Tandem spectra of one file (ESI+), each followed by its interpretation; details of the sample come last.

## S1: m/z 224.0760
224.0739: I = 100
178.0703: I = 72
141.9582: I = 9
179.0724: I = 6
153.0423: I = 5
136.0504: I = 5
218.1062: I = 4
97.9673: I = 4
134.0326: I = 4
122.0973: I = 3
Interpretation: C8H10N5O3+; most likely C8H9N5O3 as [M+H]+. No structure assigned. This scan alone may not settle the call. Estimated probability 0.90. tR 1.5 min.
Assigned peaks: m/z 134.0326 C6H4N3O+ (loss of C2H6N2O2) | m/z 136.0504 C6H6N3O+ (loss of C2H4N2O2) | m/z 178.0703 C7H8N5O+ (loss of CH2O2) | m/z 224.0739 C8H10N5O3+ (precursor)
Candidates for C8H9N5O3 [M+H]+, with the chance of each: 2-[(6-oxo-1,7-dihydropurin-2-yl)amino]propanoic acid, CC(Nc1nc2nc[nH]c2c(=O)[nH]1)C(=O)O (0.37) | something else (0.63)

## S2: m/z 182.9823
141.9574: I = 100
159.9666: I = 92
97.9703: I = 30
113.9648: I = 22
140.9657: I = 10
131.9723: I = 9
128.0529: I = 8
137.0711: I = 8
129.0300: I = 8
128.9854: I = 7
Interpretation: Likely inorganic or metal-containing ion. Estimated probability 0.80. tR 1.5 min.

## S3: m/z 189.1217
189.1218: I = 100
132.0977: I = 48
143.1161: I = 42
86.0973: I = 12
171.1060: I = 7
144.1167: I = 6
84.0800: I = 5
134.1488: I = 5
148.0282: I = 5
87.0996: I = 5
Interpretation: The ion is C8H17N2O3+. This scan alone may not settle the call. tR 1.5 min.

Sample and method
Species: Mus musculus
Mass spectrometer: maXis
Preparation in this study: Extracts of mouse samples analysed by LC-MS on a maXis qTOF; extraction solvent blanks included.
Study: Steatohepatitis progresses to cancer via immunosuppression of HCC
